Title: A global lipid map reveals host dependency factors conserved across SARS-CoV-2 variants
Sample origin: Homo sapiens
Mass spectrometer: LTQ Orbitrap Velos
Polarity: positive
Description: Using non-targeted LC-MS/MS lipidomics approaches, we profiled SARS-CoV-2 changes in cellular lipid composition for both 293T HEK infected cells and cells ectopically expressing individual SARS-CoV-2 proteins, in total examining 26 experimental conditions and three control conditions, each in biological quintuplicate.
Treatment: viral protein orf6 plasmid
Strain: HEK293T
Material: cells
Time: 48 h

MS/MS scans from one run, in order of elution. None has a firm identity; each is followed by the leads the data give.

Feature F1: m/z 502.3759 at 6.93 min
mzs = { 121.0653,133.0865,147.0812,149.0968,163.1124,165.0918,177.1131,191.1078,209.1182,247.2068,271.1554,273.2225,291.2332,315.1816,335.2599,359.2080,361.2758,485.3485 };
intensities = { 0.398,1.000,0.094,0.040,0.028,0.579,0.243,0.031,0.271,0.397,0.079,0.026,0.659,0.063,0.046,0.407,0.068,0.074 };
assignment = ["C8H9O+","","C10H11O+","C10H13O+","","C10H13O2+","","","C12H17O3+","C17H27O+","C14H23O5+","","","C16H27O6+","","C18H31O7+","","C27H49O7+ (loss of NH3)"]
Annotation: Tentatively CCCCCCCCCc1ccc(OCCOCCOCCOCCOCCOCCO)cc1 or a related isomer (C27H48O7, [M+NH4]+).
Ranked candidates for C27H48O7 [M+NH4]+: CCCCCCCCCc1ccc(OCCOCCOCCOCCOCCOCCO)cc1, p=37% | CCCCCCC(C)(C)c1ccc(OCCOCCOCCOCCOCCOCCO)cc1, p=29% | CCC(C)CCC(CC)c1ccc(OCCOCCOCCOCCOCCOCCO)cc1, p=4% | none of these, p=30%

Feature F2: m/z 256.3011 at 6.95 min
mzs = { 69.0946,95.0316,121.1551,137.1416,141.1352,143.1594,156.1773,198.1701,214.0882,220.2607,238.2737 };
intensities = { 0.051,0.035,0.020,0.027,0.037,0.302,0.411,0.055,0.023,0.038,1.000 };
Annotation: Ion formula probably C17H38N+. This scan alone may not settle the call. Much of the strong signal is not assigned to this ion.

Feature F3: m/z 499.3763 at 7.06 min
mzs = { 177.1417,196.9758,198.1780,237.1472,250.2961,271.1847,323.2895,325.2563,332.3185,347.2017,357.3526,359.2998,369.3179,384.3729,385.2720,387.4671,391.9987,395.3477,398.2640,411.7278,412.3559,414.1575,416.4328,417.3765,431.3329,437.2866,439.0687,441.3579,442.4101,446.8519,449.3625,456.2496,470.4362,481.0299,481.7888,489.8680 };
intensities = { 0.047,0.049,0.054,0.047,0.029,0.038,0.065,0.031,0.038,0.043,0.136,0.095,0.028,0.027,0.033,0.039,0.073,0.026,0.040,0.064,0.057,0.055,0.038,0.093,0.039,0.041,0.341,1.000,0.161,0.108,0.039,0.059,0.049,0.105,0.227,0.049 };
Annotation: Ion formula C27H51N2O6+; adduct and structure open. Another ion of the same compound would help confirm this.

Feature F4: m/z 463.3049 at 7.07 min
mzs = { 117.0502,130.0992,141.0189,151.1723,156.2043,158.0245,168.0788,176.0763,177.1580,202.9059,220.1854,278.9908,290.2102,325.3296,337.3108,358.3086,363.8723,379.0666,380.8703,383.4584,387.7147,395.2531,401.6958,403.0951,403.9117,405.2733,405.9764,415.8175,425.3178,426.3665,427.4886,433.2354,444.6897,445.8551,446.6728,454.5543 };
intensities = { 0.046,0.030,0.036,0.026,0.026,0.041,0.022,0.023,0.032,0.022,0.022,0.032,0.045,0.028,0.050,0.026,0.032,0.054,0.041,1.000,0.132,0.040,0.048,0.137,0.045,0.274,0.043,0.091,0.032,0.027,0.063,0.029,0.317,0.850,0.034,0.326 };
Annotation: Ion formula C25H44NaO6+; adduct and structure open. Another ion of the same compound would help confirm this. Much of the strong signal is not assigned to this ion.

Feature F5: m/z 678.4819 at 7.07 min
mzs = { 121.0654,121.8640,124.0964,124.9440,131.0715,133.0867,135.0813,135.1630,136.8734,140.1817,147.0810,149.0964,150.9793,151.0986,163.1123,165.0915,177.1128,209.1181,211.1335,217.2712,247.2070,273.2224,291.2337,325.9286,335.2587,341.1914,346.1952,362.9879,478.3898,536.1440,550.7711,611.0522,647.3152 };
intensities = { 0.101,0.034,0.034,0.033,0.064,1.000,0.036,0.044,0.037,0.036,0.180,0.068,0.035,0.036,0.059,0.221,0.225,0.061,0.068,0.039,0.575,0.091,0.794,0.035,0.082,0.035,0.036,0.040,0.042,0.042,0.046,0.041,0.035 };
assignment = ["C8H9O+","","","","C6H11O3+","C6H13O3+","","","","","C10H11O+","C10H13O+","","","C11H15O+","C10H13O2+","C8H17O4+","C12H17O3+","C12H19O3+","","C17H27O+","C19H29O+","C19H31O2+","","C21H35O3+","","","","","","","",""]
Annotation: Tentatively CCCCCCCCCc1ccc(OCCOCCOCCOCCOCCOCCOCCOCCOCCOCCO)cc1 or a related isomer (C35H64O11, [M+NH4]+).
Ranked candidates for C35H64O11 [M+NH4]+: CCCCCCCCCc1ccc(OCCOCCOCCOCCOCCOCCOCCOCCOCCOCCO)cc1, p=34% | CC(C)CC(C)CC(C)c1ccc(OCCOCCOCCOCCOCCOCCOCCOCCOCCOCCO)cc1, p=6% | CCC(C)CCC(CC)c1ccc(OCCOCCOCCOCCOCCOCCOCCOCCOCCOCCO)cc1, p=6% | CCCCCCC(C)(C)c1ccc(OCCOCCOCCOCCOCCOCCOCCOCCOCCOCCO)cc1, p=4% | CC(C)CCCCCCc1ccc(OCCOCCOCCOCCOCCOCCOCCOCCOCCOCCO)cc1, p=3% | none of these, p=47%

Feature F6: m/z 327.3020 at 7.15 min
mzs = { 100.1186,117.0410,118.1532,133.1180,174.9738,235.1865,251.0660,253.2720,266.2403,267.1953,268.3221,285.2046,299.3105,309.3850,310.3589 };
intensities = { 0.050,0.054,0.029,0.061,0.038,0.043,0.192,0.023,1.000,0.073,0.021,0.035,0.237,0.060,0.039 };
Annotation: Ion formula probably C19H39N2O2+. This scan alone may not settle the call. Much of the strong signal is not assigned to this ion.

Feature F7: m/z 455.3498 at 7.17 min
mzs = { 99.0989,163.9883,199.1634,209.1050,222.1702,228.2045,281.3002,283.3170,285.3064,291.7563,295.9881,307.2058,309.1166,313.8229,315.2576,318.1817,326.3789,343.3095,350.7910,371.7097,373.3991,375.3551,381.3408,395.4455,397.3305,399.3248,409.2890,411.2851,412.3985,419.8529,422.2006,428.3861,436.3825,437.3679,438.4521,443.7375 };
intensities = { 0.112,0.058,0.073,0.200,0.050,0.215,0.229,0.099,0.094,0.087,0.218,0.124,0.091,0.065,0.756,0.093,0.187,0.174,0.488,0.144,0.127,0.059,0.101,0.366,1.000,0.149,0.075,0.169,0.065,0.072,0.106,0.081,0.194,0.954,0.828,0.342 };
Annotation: Ion formula probably C25H47N2O5+. This scan alone may not settle the call. Much of the strong signal is not assigned to this ion.

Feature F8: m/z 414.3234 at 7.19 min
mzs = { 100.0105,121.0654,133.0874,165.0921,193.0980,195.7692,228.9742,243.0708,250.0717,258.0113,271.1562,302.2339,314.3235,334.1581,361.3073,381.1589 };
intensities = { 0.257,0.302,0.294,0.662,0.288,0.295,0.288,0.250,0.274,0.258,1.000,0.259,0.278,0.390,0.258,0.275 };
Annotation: Ion formula probably C23H44NO5+.

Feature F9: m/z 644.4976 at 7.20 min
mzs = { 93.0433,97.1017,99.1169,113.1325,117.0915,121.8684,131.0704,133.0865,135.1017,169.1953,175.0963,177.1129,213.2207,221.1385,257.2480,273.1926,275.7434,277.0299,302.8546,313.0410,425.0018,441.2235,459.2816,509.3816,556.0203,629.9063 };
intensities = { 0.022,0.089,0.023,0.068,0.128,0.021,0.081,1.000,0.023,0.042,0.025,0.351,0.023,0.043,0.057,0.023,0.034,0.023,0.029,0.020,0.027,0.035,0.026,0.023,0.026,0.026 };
assignment = ["","C7H13+","","C8H17+","C6H13O2+","","C6H11O3+","C6H13O3+","","C12H25+","","C8H17O4+","","C10H21O5+","C16H33O2+","","","","","","","","","","",""]
Annotation: Tentatively CCCCCCCCCCCCOCCOCCOCCOCCOCCOCCOCCOCCOCCOCCO or a related isomer (C32H66O11, [M+NH4]+). Class: Organooxygen compounds.
Ranked candidates for C32H66O11 [M+NH4]+: CCCCCCCCCCCCOCCOCCOCCOCCOCCOCCOCCOCCOCCOCCO, p=69% | none of these, p=31%

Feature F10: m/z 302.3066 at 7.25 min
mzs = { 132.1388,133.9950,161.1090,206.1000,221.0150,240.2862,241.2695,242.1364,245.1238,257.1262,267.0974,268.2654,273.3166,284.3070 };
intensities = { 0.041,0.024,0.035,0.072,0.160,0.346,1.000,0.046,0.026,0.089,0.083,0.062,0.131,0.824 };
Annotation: Ion formula C18H40NO2+; adduct and structure open. Much of the strong signal is not assigned to this ion.

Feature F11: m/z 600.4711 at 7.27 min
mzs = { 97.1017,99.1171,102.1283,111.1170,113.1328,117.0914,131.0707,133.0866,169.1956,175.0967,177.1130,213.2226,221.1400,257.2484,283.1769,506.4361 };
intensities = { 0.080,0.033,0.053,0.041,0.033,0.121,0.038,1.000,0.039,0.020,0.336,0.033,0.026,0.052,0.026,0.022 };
assignment = ["C7H13+","","","C8H15+","","C6H13O2+","","C6H13O3+","","","C8H17O4+","","","C16H33O2+","",""]
Annotation: [M+NH4]+ of C30H62O10; probably Polidocanol, CCCCCCCCCCCCOCCOCCOCCOCCOCCOCCOCCOCCOCCO or a near isomer. Class: Organooxygen compounds.
Ranked candidates for C30H62O10 [M+NH4]+: Polidocanol, CCCCCCCCCCCCOCCOCCOCCOCCOCCOCCOCCOCCOCCO, p=75% | none of these, p=25%

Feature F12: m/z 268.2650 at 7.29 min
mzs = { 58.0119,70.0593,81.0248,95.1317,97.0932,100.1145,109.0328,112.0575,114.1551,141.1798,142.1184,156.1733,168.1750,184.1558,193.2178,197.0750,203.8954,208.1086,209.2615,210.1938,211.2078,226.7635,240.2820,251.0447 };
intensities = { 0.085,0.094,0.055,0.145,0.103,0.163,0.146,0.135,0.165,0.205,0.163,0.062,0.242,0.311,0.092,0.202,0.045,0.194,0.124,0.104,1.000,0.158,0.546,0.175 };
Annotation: Ion formula probably C17H34NO+. This scan alone may not settle the call. Much of the strong signal is not assigned to this ion.

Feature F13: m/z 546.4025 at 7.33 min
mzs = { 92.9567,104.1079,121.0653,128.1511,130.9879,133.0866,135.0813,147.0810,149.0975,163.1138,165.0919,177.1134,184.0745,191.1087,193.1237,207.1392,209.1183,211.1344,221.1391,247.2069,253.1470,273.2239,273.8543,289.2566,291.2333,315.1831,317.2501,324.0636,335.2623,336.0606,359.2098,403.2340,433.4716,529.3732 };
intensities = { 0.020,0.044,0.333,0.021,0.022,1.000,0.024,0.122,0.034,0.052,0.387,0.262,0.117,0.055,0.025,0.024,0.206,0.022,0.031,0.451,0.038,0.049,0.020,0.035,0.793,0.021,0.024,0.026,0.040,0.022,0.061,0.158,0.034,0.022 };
assignment = ["","","C8H9O+","","","","","C10H11O+","","","C10H13O2+","","C9H12O4+•","","","","C12H17O3+","","","C17H27O+","","","","","C19H31O2+","","","","","","","C20H35O8+","",""]
Annotation: Tentatively CCCCCCCCCc1ccc(OCCOCCOCCOCCOCCOCCOCCO)cc1 or a related isomer (C29H52O8, [M+NH4]+).
Ranked candidates for C29H52O8 [M+NH4]+: CCCCCCCCCc1ccc(OCCOCCOCCOCCOCCOCCOCCO)cc1, p=21% | CCCCCCC(C)(C)c1ccc(OCCOCCOCCOCCOCCOCCOCCO)cc1, p=17% | none of these, p=62%

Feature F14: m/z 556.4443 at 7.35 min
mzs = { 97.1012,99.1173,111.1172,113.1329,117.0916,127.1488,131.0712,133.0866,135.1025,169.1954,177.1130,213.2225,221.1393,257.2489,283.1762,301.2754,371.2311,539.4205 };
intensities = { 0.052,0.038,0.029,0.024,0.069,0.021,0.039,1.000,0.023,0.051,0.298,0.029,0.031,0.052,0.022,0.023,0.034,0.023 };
assignment = ["C7H13+","","","","C6H13O2+","","","C6H13O3+","","C12H25+","C8H17O4+","","","C16H33O2+","","","",""]
Annotation: Tentatively Octaethylene glycol monododecyl ether, CCCCCCCCCCCCOCCOCCOCCOCCOCCOCCOCCOCCO or a related isomer (C28H58O9, [M+NH4]+).
Ranked candidates for C28H58O9 [M+NH4]+: Octaethylene glycol monododecyl ether, CCCCCCCCCCCCOCCOCCOCCOCCOCCOCCOCCOCCO, p=70% | none of these, p=30%

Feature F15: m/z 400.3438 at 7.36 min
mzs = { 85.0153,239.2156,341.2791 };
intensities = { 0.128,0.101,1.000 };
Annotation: Ion formula C23H46NO4+; adduct and structure open. This scan alone may not settle the call. Much of the strong signal is not assigned to this ion.

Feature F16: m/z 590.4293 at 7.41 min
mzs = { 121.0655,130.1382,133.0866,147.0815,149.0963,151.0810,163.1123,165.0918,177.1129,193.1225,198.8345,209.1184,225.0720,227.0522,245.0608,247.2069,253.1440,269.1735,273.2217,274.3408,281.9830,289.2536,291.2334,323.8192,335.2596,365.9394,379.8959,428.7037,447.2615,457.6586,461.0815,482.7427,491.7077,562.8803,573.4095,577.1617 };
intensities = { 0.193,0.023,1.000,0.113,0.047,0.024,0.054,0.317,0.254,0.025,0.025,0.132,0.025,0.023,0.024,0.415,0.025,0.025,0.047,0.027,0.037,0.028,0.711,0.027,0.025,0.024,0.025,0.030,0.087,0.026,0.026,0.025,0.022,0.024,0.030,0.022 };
assignment = ["C8H9O+","","","C10H11O+","C10H13O+","","C11H15O+","C10H13O2+","","","","C12H17O3+","","","","C17H27O+","","","C19H29O+","","","","C19H31O2+","","","","","","C22H39O9+","","","","","","",""]
Annotation: Tentatively CCCCCCCCCc1ccc(OCCOCCOCCOCCOCCOCCOCCOCCO)cc1 or a related isomer (C31H56O9, [M+NH4]+).
Ranked candidates for C31H56O9 [M+NH4]+: CCCCCCCCCc1ccc(OCCOCCOCCOCCOCCOCCOCCOCCO)cc1, p=29% | CCC(C)CCC(CC)c1ccc(OCCOCCOCCOCCOCCOCCOCCOCCO)cc1, p=4% | CCCCCCC(C)(C)c1ccc(OCCOCCOCCOCCOCCOCCOCCOCCO)cc1, p=4% | CCCCC(CCCC)c1ccc(OCCOCCOCCOCCOCCOCCOCCOCCO)cc1, p=3% | none of these, p=60%
